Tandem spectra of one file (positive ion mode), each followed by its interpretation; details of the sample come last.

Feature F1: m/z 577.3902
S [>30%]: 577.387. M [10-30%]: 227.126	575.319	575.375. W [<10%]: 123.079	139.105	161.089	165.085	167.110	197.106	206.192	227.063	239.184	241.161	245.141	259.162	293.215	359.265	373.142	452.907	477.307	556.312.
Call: Formula: undetermined. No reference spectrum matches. Eluted at 5.2 min.

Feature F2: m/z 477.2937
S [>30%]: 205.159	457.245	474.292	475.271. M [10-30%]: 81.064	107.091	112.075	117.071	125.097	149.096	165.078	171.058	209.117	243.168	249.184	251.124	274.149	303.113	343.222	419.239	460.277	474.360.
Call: Low-mass fragments fit 149.096 C10H13O+. Formula: undetermined. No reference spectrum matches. Eluted at 4.1 min.

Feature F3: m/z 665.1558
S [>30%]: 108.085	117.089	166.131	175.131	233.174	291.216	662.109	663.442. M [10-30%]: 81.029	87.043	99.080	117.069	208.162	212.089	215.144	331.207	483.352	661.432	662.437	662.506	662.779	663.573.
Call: Low-mass fragments fit 117.069 C9H9+, 99.080 C6H11O+. Formula: undetermined. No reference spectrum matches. Eluted at 9.8 min.

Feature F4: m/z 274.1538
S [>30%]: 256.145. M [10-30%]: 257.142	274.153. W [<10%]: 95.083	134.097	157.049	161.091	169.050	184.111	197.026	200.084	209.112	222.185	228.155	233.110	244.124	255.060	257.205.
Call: Formula candidates: C15H20N3O2+, score 0.24. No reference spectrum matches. Eluted at 3.9 min.

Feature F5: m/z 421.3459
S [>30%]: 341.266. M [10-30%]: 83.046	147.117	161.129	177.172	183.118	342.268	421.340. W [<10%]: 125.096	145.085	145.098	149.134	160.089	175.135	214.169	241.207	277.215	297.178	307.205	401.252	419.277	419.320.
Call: Low-mass fragments fit 147.117 C11H15+, 125.096 C8H13O+. Formula: undetermined. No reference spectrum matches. Eluted at 5.5 min.

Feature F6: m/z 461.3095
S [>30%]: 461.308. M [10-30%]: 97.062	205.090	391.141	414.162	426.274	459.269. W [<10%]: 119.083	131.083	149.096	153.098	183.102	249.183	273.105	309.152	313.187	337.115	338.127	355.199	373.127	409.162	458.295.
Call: Low-mass fragments fit 149.096 C10H13O+. Formula: undetermined. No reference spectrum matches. Eluted at 5.0 min.

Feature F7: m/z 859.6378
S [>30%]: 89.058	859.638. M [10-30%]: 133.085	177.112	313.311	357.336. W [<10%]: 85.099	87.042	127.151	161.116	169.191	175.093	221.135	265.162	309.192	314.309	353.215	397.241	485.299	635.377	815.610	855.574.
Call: Best ion formula, uncertain: C44H91O15+. This ion alone may not settle the call. Eluted at 7.6 min.

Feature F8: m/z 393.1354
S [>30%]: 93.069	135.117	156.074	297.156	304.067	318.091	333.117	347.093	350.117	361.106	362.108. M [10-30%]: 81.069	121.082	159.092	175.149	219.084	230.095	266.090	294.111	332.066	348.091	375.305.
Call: Losses from the precursor: C2H6O to 347.093. Low-mass fragments fit 135.117 C10H15+, 93.069 C7H9+. Formula: undetermined. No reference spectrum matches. Eluted at 5.8 min.
